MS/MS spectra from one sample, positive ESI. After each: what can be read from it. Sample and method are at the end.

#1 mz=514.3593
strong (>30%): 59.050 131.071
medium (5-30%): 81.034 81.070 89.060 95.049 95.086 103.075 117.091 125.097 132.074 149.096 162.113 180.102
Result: Ion C24H52NO10+, likely [M+NH4]+ of C24H48O10; structure open. tR 4.0 min.
Peak formulas, by exact mass: 59.050 C3H7O+; 81.034 C5H5O+; 81.070 C6H9+; 89.060 C4H9O2+; 95.049 C6H7O+; 95.086 C7H11+; 103.075 C5H11O2+; 117.091 C6H13O2+; 125.097 C8H13O+; 131.071 C6H11O3+; 149.096 C10H13O+; 162.113 C7H16NO3+; 180.102 C10H14NO2+
Chance of each structure for C24H48O10 [M+NH4]+: CC(O)COC(C)COC(C)COC(C)C(=O)OC(C)COC(C)COC(C)COC(C)CO (0.06); CC(O)COC(C)COC(C)COC(C)COC(C)COC(C)COC(C)COC(C)C(=O)O (in silico) (0.05); CC(O)COC(C)COC(C)COC(C)COC(C)COC(C)COC(C)COCCC(=O)O (0.04); not listed (0.85)

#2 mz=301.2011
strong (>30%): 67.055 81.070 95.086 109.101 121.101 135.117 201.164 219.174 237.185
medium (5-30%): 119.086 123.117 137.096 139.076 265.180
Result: Losses from the precursor: 2 H2O to 265.180, CH2O2 + H2O to 237.185. Small ions: 139.076 C8H11O2+, 137.096 C9H13O+, 135.117 C10H15+, 123.117 C9H15+, 121.101 C9H13+, 109.101 C8H13+, 95.086 C7H11+, 81.070 C6H9+, 67.055 C5H7+. tR 4.1 min.

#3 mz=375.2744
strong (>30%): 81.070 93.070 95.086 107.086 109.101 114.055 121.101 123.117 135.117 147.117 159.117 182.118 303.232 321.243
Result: Ion C20H39O6+, likely [M+H]+ of C20H38O6; structure open. tR 4.1 min.
Peak formulas, by exact mass: 81.070 C6H9+; 93.070 C7H9+; 95.086 C7H11+; 107.086 C8H11+; 109.101 C8H13+; 121.101 C9H13+; 123.117 C9H15+; 135.117 C10H15+; 147.117 C11H15+; 159.117 C12H15+; 303.232 C20H31O2+ (H8O4 lost); 321.243 C20H33O3+ (3 H2O lost)

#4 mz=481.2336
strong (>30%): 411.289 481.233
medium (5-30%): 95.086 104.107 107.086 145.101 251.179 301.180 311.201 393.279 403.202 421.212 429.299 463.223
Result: Losses from the precursor: H2O to 463.223, C2H4O2 to 421.212. Small ions: 145.101 C11H13+, 107.086 C8H11+, 104.107 C5H14NO+, 95.086 C7H11+. Possible markers: 104.107 (choline). tR 4.1 min.

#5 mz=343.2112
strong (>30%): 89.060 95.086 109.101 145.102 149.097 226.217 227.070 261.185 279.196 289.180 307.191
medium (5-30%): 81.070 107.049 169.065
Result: Ion formula probably C18H31O6+. tR 4.1 min.
Peak formulas, by exact mass: 81.070 C6H9+; 89.060 C4H9O2+; 95.086 C7H11+; 107.049 C7H7O+; 109.101 C8H13+; 145.102 C11H13+ (C7H18O6 lost); 149.097 C10H13O+ (C8H18O5 lost); 169.065 C12H9O+ (C6H22O5 lost); 261.185 C17H25O2+ (CH6O4 lost); 279.196 C17H27O3+ (CH2O2 + H2O lost); 289.180 C18H25O3+ (3 H2O lost); 307.191 C18H27O4+ (2 H2O lost)

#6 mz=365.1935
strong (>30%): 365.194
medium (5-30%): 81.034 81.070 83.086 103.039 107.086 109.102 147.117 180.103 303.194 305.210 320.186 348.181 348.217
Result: Ion formula probably C18H30NaO6+. This ion alone may not settle the call. tR 4.1 min.
Peak formulas, by exact mass: 81.034 C5H5O+; 81.070 C6H9+; 83.086 C6H11+; 103.039 C4H7O3+; 107.086 C8H11+; 109.102 C8H13+; 147.117 C11H15+; 303.194 C17H28NaO3+ (CH2O3 lost); 365.194 C18H30NaO6+ precursor

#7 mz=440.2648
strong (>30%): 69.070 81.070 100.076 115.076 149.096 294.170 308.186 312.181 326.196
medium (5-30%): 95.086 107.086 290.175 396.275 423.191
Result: Ion formula probably C23H38NO7+. tR 4.1 min.
Peak formulas, by exact mass: 69.070 C5H9+; 81.070 C6H9+; 95.086 C7H11+; 107.086 C8H11+; 115.076 C6H11O2+; 149.096 C10H13O+; 290.175 C17H24NO3+ (C6H14O4 lost); 294.170 C16H24NO4+ (C7H14O3 lost); 308.186 C17H26NO4+ (C6H12O3 lost); 312.181 C16H26NO5+ (C7H12O2 lost); 326.196 C17H28NO5+ (C6H10O2 lost); 396.275 C22H38NO5+ (CO2 lost)

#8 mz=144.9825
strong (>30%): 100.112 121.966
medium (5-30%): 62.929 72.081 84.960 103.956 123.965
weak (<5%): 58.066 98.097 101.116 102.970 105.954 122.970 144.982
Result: Likely inorganic or metal-containing ion. tR 4.1 min.

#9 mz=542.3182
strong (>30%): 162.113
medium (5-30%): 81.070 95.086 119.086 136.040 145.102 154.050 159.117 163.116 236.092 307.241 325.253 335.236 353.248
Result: Small ions: 162.113 C7H16NO3+, 159.117 C12H15+, 154.050 C7H8NO3+, 145.102 C11H13+, 119.086 C9H11+, 95.086 C7H11+, 81.070 C6H9+. tR 4.2 min.

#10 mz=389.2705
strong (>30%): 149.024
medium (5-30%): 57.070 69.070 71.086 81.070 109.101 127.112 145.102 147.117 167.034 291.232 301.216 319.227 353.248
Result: Ion formula probably C24H37O4+. A better scan would help confirm this. tR 4.2 min.
Peak formulas, by exact mass: 57.070 C4H9+; 69.070 C5H9+; 71.086 C5H11+; 81.070 C6H9+; 109.101 C8H13+; 127.112 C8H15O+; 145.102 C11H13+; 147.117 C11H15+; 149.024 C8H5O3+; 167.034 C8H7O4+; 291.232 C19H31O2+ (C5H6O2 lost); 301.216 C20H29O2+ (C4H8O2 lost); 319.227 C20H31O3+ (C4H6O lost); 353.248 C24H33O2+ (2 H2O lost)

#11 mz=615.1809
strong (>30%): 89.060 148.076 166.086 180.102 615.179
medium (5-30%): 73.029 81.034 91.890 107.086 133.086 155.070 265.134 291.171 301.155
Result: Small ions: 155.070 C8H11O3+, 133.086 C6H13O3+, 107.086 C8H11+, 89.060 C4H9O2+, 81.034 C5H5O+, 73.029 C3H5O2+. Possible markers: 133.086 (polyethylene glycol unit), 89.060 (polyethylene glycol unit). tR 4.2 min.

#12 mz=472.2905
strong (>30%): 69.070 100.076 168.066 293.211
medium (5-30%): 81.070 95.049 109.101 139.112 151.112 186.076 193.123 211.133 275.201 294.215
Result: Ion formula probably C24H42NO8+. tR 4.2 min.
Peak formulas, by exact mass: 69.070 C5H9+; 81.070 C6H9+; 95.049 C6H7O+; 100.076 C5H10NO+; 109.101 C8H13+; 139.112 C9H15O+; 151.112 C10H15O+; 168.066 C8H10NO3+; 186.076 C8H12NO4+; 193.123 C12H17O2+; 211.133 C12H19O3+; 275.201 C18H27O2+ (C6H15NO6 lost); 293.211 C18H29O3+ (C6H13NO5 lost)

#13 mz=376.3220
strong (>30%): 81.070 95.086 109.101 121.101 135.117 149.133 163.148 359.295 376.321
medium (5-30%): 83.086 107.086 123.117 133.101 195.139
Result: Ion C24H42NO2+, likely [M+H]+ of C24H41NO2; structure open. Class: Steroids and steroid derivatives. tR 4.2 min.
Peak formulas, by exact mass: 81.070 C6H9+; 83.086 C6H11+; 95.086 C7H11+; 107.086 C8H11+; 109.101 C8H13+; 121.101 C9H13+; 123.117 C9H15+; 133.101 C10H13+; 135.117 C10H15+; 149.133 C11H17+; 163.148 C12H19+; 195.139 C12H19O2+ (C12H23N lost); 359.295 C24H39O2+ (NH3 lost); 376.321 C24H42NO2+ precursor
Chance of each structure for C24H41NO2 [M+H]+: CC(CCC(=O)O)C1CCC2C3CCC4CC(N)CCC4(C)C3CCC12C (in silico) (0.11); CC(CCC(=O)O)C1C(N)CC2C3CCC4CCCCC4(C)C3CCC21C (0.04); CC(C(N)CC(=O)O)C1CCC2C3CCC4CCCCC4(C)C3CCC12C (0.03); CC(CCC(=O)ON)C1CCC2C3CCC4CCCCC4(C)C3CCC12C (0.03); not listed (0.79)

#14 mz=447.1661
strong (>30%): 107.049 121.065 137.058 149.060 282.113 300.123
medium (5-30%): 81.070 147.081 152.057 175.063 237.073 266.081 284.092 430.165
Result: Ion C18H32NaO9S+, likely [M+Na]+ of C18H32O9S; structure open. This ion alone may not settle the call. tR 4.3 min.
Peak formulas, by exact mass: 81.070 C6H9+; 107.049 C7H7O+; 121.065 C8H9O+; 137.058 C6H10NaO2+; 147.081 C10H11O+; 149.060 C9H9O2+

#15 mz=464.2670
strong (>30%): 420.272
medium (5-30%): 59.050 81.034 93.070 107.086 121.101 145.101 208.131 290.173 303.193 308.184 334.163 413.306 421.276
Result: Small ions: 145.101 C11H13+, 121.101 C9H13+, 107.086 C8H11+, 93.070 C7H9+, 81.034 C5H5O+, 59.050 C3H7O+. tR 4.3 min.

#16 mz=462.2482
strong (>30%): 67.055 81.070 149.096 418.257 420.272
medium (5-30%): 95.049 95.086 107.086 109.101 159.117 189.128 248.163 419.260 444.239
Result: Losses from the precursor: H2O to 444.239. Small ions: 159.117 C12H15+, 149.096 C10H13O+, 109.101 C8H13+, 107.086 C8H11+, 95.086 C7H11+, 95.049 C6H7O+, 81.070 C6H9+, 67.055 C5H7+. tR 4.3 min.

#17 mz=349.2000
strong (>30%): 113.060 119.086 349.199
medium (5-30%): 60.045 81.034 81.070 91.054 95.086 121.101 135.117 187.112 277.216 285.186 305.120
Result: Small ions: 135.117 C10H15+, 121.101 C9H13+, 119.086 C9H11+, 113.060 C6H9O2+, 95.086 C7H11+, 91.054 C7H7+, 81.070 C6H9+, 81.034 C5H5O+, 60.045 C2H6NO+. Possible markers: 91.054 (benzyl or tropylium). tR 4.3 min.

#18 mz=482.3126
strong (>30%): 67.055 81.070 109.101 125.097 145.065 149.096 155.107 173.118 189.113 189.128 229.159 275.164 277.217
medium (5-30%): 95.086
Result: Ranked ion formulas (unconfirmed): C26H44NO7+, score 0.44. Small ions: 173.118 C9H17O3+, 155.107 C9H15O2+, 149.096 C10H13O+, 125.097 C8H13O+, 109.101 C8H13+, 95.086 C7H11+, 81.070 C6H9+, 67.055 C5H7+. tR 4.4 min.

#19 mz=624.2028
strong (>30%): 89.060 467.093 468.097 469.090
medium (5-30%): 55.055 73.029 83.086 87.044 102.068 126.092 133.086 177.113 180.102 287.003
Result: Small ions: 133.086 C6H13O3+, 126.092 C7H12NO+, 89.060 C4H9O2+, 87.044 C4H7O2+, 83.086 C6H11+, 73.029 C3H5O2+, 55.055 C4H7+. Possible markers: 133.086 (polyethylene glycol unit), 89.060 (polyethylene glycol unit). tR 4.4 min.

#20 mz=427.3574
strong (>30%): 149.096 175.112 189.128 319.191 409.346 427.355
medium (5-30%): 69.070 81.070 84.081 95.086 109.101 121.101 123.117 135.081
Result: Losses from the precursor: H2O to 409.346. Small ions: 149.096 C10H13O+, 135.081 C9H11O+, 123.117 C9H15+, 121.101 C9H13+, 109.101 C8H13+, 95.086 C7H11+, 84.081 C5H10N+, 81.070 C6H9+, 69.070 C5H9+. Possible markers: 84.081 (lysine or pipecolate immonium). tR 4.4 min.

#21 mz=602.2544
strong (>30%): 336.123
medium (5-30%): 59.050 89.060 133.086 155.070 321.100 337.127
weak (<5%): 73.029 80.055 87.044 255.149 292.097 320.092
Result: Small ions: 155.070 C8H11O3+, 133.086 C6H13O3+, 89.060 C4H9O2+, 59.050 C3H7O+. tR 4.5 min.

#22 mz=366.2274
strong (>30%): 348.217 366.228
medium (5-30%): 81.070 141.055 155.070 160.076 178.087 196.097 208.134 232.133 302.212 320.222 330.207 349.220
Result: Ion C20H32NO5+, likely [M+H]+ of C20H31NO5; structure open. tR 4.5 min.
Peak formulas, by exact mass: 81.070 C6H9+; 141.055 C7H9O3+; 155.070 C8H11O3+; 160.076 C10H10NO+; 178.087 C10H12NO2+ (C10H20O3 lost); 196.097 C10H14NO3+ (C10H18O2 lost); 208.134 C12H18NO2+ (C8H14O3 lost); 232.133 C14H18NO2+ (C6H14O3 lost); 302.212 C19H28NO2+ (CH2O2 + H2O lost); 320.222 C19H30NO3+ (CH2O2 lost); 330.207 C20H28NO3+ (2 H2O lost); 348.217 C20H30NO4+ (H2O lost); 366.228 C20H32NO5+ precursor
Chance of each structure for C20H31NO5 [M+H]+: CCCCCC(O)C=CC1=C(CC=CCC(=O)O)C(C)N(CCO)C1=O (in silico) (0.09); CCC=CCC(O)C=CC1C(=NO)CC(O)C1CC=CCCCC(=O)O (0.04); not listed (0.87)

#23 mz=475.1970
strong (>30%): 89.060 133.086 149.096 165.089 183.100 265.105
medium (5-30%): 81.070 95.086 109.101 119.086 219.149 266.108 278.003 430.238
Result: Ion C20H36NaO9S+, likely [M+Na]+ of C20H36O9S; structure open. This ion alone may not settle the call. tR 4.5 min.
Peak formulas, by exact mass: 81.070 C6H9+; 89.060 C4H9O2+; 95.086 C7H11+; 109.101 C8H13+; 119.086 C9H11+; 133.086 C6H13O3+; 149.096 C10H13O+; 165.089 C8H14NaO2+; 183.100 C8H16NaO3+; 265.105 C12H18NaO5+

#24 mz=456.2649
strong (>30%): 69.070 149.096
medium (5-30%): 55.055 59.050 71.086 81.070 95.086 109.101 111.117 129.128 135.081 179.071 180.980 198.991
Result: Ranked ion formulas (unconfirmed): C29H34N3O2+, score 0.46. Small ions: 149.096 C10H13O+, 135.081 C9H11O+, 129.128 C8H17O+, 111.117 C8H15+, 109.101 C8H13+, 95.086 C7H11+, 81.070 C6H9+, 71.086 C5H11+, 69.070 C5H9+, 59.050 C3H7O+, 55.055 C4H7+. tR 4.5 min.

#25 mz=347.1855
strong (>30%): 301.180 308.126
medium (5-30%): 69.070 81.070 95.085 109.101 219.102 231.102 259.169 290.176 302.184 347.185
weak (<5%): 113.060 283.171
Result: Composition C20H27O5+; not identified further. Much of the strong signal is not assigned to this ion. tR 4.6 min.

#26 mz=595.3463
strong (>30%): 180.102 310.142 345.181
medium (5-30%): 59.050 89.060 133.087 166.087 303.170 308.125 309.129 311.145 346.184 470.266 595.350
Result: Small ions: 166.087 C9H12NO2+, 133.087 C6H13O3+, 89.060 C4H9O2+, 59.050 C3H7O+. Possible markers: 89.060 (polyethylene glycol unit). tR 4.6 min.

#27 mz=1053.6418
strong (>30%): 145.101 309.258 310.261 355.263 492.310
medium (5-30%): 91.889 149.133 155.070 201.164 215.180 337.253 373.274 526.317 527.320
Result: Small ions: 155.070 C8H11O3+, 149.133 C11H17+, 145.101 C11H13+. tR 4.8 min.

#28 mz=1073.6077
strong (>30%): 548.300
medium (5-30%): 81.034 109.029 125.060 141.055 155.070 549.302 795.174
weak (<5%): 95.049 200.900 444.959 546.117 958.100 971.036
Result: Small ions: 155.070 C8H11O3+, 141.055 C7H9O3+, 125.060 C7H9O2+, 109.029 C6H5O2+, 81.034 C5H5O+. tR 4.8 min.

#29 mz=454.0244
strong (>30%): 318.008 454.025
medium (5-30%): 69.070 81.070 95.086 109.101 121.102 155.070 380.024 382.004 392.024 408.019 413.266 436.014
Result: Ranked ion formulas (unconfirmed): C17H17BrN3O7+, score 0.63. If right, neutral C17H16BrN3O7, [M+H]+. Under C17H17BrN3O7+: peaks explained: 436.014 C17H15BrN3O6+, 408.019 C16H15BrN3O5+, 392.024 C16H15BrN3O4+, 382.004 C14H13BrN3O5+, 380.024 C15H15BrN3O4+, 318.008 C10H13BrN3O4+, 155.070 C8H11O3+, 121.102 C9H13+, 109.101 C8H13+, 95.086 C7H11+, 81.070 C6H9+, 69.070 C5H9+. Losses from the precursor: H2O to 436.014, CH2O2 to 408.019, C2H2O3 to 380.024. tR 4.9 min.

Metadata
Sample origin: Homo sapiens
Mass spectrometer: Q Exactive
Preparation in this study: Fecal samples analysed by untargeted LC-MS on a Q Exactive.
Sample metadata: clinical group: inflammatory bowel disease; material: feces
Study: IBD Stool Samples Metabolomics
Repository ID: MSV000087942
